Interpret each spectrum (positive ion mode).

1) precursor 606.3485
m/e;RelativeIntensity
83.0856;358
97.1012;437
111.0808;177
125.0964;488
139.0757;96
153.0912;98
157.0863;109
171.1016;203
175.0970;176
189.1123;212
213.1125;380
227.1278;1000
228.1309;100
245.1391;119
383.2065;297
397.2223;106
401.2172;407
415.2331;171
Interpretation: Peaks explained: 401.2172 C20H33O8+, 227.1278 C12H19O4+, 213.1125 C11H17O4+, 125.0964 C8H13O+, 97.1012 C7H13+, 83.0856 C6H11+. Tentative composition C29H52NO12+. Retention 4.6 min.

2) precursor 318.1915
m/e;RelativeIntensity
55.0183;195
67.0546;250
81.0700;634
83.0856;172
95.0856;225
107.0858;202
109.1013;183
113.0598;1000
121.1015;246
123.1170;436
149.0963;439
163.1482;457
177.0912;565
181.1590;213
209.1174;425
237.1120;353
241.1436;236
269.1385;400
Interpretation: Tentative composition C15H28NO6+. This scan alone may not settle the call. Retention 4.7 min.

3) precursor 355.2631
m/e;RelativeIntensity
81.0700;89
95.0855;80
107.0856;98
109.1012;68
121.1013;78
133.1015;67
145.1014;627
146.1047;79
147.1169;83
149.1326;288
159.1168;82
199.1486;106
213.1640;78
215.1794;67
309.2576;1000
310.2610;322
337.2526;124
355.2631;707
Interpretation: Neutral losses: H2O to 337.2526, CH2O2 to 309.2576. Fragments: 309.2576 C23H33+, 145.1014 C11H13+. Likely 12-Ketolithocholic acid, CC(CCC(=O)O)C1CCC2C3CCC4CC(O)CCC4(C)C3CC(=O)C12C (C24H38O4, [M+H-2H2O]+). Retention 4.7 min.
Candidates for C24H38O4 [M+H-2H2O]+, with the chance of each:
  12-Ketolithocholic acid, CC(CCC(=O)O)C1CCC2C3CCC4CC(O)CCC4(C)C3CC(=O)C12C, p=0.71
  none of these, p=0.29

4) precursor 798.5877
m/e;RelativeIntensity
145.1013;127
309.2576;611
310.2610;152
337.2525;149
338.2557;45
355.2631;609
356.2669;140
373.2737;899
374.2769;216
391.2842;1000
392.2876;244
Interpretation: [2M+NH4]+ of C24H38O4; probably 12-Ketolithocholic acid, CC(CCC(=O)O)C1CCC2C3CCC4CC(O)CCC4(C)C3CC(=O)C12C or a near isomer. Another ion of the same compound would help confirm this. Retention 4.7 min.

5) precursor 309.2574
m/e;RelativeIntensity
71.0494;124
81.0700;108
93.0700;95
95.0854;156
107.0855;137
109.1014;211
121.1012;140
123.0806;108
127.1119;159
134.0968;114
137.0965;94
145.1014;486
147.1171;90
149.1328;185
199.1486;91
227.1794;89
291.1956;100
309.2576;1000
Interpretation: Tentative composition C23H33+. This scan alone may not settle the call. Retention 4.7 min.

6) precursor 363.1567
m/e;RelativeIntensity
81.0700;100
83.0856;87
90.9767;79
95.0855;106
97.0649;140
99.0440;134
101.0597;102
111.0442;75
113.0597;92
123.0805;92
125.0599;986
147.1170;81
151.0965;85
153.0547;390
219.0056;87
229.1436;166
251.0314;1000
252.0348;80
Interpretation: Likely formula C16H27O7P ([M+H]+, ion C16H28O7P+). This scan alone may not settle the call. Retention 4.7 min.

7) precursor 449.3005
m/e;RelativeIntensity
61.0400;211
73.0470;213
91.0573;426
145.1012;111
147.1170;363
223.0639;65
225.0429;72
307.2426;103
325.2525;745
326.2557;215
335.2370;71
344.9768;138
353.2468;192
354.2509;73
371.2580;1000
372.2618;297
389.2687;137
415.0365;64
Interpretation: Fragments with one fitting formula: 147.1170 C11H15+, 145.1012 C11H13+. Retention 4.7 min.

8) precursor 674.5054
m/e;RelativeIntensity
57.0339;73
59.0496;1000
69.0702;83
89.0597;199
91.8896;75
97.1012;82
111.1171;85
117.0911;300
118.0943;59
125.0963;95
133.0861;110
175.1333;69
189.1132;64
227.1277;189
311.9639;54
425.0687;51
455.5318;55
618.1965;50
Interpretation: Peaks explained: 117.0911 C6H13O2+, 89.0597 C4H9O2+, 59.0496 C3H7O+. Likely PPG (11), CC(O)COC(C)COC(C)COC(C)COC(C)COC(C)COC(C)COC(C)COC(C)COC(C)COC(C)CO (C33H68O12, [M+NH4]+). Retention 4.8 min.
Candidates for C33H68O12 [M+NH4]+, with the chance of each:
  PPG (11), CC(O)COC(C)COC(C)COC(C)COC(C)COC(C)COC(C)COC(C)COC(C)COC(C)COC(C)CO, p=0.83
  none of these, p=0.17

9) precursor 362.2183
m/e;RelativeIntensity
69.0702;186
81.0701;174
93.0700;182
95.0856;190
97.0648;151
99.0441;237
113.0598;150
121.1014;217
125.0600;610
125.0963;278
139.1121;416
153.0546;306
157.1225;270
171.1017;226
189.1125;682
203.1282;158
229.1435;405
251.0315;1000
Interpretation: Likely formula C17H28O7 ([M+NH4]+, ion C17H32NO7+). This scan alone may not settle the call. Retention 4.8 min.

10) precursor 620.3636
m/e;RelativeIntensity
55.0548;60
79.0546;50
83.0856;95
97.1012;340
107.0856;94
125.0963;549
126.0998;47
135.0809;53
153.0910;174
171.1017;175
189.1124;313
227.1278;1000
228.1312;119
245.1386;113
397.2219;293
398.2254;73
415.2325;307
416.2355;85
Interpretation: Main product ions: 227.1278 C12H19O4+, 125.0963 C8H13O+. Tentative composition C30H54NO12+. Retention 4.8 min.

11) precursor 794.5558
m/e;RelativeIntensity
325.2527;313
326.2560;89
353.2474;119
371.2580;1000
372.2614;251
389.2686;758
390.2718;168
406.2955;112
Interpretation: Likely formula C24H36O4 ([2M+NH4]+, ion C48H76NO8+). Class: Steroids and steroid derivatives. Another ion of the same compound would help confirm this. Retention 4.8 min.

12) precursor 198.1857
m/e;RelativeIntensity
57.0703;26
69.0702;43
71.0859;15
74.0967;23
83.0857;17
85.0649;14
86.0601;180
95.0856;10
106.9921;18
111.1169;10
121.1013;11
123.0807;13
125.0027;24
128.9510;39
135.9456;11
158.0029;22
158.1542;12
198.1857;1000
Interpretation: Likely formula C12H23NO ([M+H]+, ion C12H24NO+). This scan alone may not settle the call. Retention 4.8 min.

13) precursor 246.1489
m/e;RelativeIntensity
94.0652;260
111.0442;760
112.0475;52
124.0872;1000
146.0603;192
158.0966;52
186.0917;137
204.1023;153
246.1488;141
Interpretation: Neutral losses: C3H6 to 204.1023. Likely formula C15H19NO2 ([M+H]+, ion C15H20NO2+). This scan alone may not settle the call. Retention 4.8 min.

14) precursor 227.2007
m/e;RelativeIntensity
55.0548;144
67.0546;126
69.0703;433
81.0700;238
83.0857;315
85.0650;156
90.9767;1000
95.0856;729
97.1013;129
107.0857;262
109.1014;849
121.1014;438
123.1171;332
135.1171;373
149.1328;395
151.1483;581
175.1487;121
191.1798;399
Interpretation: Neutral losses: 2 H2O to 191.1798. Fragments: 151.1483 C11H19+, 121.1014 C9H13+, 109.1014 C8H13+, 95.0856 C7H11+. Likely formula C14H26O2 ([M+H]+, ion C14H27O2+). Retention 4.8 min.

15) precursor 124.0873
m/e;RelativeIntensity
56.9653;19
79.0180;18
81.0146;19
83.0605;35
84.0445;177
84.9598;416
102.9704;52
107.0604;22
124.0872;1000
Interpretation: Tentative composition C6H10N3+. The call may need more than this one scan. Retention 4.8 min.

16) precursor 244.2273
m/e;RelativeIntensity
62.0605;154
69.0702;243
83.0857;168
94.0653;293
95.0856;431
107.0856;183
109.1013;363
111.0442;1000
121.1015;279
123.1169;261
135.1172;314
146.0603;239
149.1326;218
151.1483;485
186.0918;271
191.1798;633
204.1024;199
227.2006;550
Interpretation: Neutral losses: NH3 to 227.2006. Main product ions: 227.2006 C14H27O2+, 191.1798 C14H23+, 151.1483 C11H19+. The ion is C14H30NO2+. Retention 4.9 min.

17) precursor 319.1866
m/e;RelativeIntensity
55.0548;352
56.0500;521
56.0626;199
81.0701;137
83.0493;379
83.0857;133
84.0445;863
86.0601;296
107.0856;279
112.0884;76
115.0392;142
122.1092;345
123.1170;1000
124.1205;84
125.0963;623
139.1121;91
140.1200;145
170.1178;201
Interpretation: Likely formula C14H23NO6 ([M+NH4]+, ion C14H27N2O6+). Another ion of the same compound would help confirm this. Retention 4.9 min.

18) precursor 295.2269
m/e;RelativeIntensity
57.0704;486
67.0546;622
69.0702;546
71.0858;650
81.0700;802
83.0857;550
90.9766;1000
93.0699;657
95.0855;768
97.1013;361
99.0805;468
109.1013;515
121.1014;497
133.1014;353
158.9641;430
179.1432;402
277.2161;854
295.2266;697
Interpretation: Neutral losses: H2O to 277.2161. Main product ions: 277.2161 C18H29O2+, 95.0855 C7H11+, 93.0699 C7H9+, 81.0700 C6H9+. Likely formula C18H30O3 ([M+H]+, ion C18H31O3+). Retention 4.9 min.

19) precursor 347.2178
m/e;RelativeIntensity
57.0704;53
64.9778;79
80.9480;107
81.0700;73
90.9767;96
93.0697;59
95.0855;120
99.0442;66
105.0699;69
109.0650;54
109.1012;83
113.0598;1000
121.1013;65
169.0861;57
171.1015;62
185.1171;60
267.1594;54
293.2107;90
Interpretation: Fragments: 113.0598 C6H9O2+, 109.1012 C8H13+, 105.0699 C8H9+, 99.0442 C5H7O2+, 95.0855 C7H11+, 81.0700 C6H9+. Tentative composition C16H31N2O6+. Retention 4.9 min.
Candidates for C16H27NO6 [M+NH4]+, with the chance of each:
  Gabapentin enacarbil, CC(OC(=O)NCC1(CC(=O)O)CCCCC1)OC(=O)C(C)C, p=0.07
  C=C(C)C(=O)OCCNC(=O)OC(C)(C)CCCCCC(=O)O, p=0.04
  none of these, p=0.89

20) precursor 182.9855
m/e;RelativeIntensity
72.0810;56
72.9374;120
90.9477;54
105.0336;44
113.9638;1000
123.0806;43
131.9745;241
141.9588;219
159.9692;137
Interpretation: Reads as inorganic or metal-containing ion. Retention 4.9 min.

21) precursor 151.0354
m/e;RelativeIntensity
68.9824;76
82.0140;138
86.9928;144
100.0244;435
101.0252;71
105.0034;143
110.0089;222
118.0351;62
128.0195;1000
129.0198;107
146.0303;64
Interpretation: Probably not a sample metabolite as such: magnesium adduct ion, MgC5H7N2O2+. Retention 4.9 min.

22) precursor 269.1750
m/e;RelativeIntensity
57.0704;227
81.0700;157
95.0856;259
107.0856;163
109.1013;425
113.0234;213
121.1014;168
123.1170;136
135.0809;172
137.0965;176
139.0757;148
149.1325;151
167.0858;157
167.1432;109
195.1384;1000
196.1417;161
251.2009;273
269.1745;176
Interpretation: Neutral losses: C6H10O4 to 123.1170. Peaks explained: 195.1384 C12H19O2+, 109.1013 C8H13+, 95.0856 C7H11+. Likely formula C15H24O4 ([M+H]+, ion C15H25O4+). Retention 4.9 min.

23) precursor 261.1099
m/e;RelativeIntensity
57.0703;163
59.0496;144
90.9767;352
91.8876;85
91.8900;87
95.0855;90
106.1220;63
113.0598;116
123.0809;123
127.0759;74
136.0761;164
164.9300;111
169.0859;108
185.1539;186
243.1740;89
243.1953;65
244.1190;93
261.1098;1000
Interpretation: Fragments with one fitting formula: 136.0761 C8H10NO+, 59.0496 C3H7O+, 57.0703 C4H9+. Retention 5.0 min.

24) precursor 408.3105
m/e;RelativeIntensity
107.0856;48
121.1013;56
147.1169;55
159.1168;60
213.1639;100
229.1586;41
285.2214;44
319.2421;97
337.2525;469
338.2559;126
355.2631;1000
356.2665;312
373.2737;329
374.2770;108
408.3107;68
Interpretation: Neutral losses: H2O + NH3 to 373.2737. Fragment formulas: 373.2737 C24H37O3+, 355.2631 C24H35O2+, 337.2525 C24H33O+, 213.1639 C16H21+. [M+NH4]+ of C24H38O4; a weak lead is 7alpha-hydroxy-3-oxo-5beta-cholan-24-oate, CC(CCC(=O)O)C1CCC2C3C(O)CC4CC(=O)CCC4(C)C3CCC12C or something close to it. Class: Steroids and steroid derivatives. Retention 5.0 min.
Candidates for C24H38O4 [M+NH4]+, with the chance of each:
  Apocholic acid, CC(CCC(=O)O)C1CCC2=C3CCC4CC(O)CCC4(C)C3CC(O)C21C, p=0.30
  7alpha-hydroxy-3-oxo-5beta-cholan-24-oate, CC(CCC(=O)O)C1CCC2C3C(O)CC4CC(=O)CCC4(C)C3CCC12C, p=0.12
  none of these, p=0.58

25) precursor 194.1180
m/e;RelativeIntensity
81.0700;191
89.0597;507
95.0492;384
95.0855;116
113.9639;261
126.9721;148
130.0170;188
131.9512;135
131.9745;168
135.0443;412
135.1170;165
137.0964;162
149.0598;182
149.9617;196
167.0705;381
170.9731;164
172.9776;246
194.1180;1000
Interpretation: Neutral losses: C2H7N to 149.0598, C3H9N to 135.0443. Likely formula C11H15NO2 ([M+H]+, ion C11H16NO2+). Retention 5.0 min.
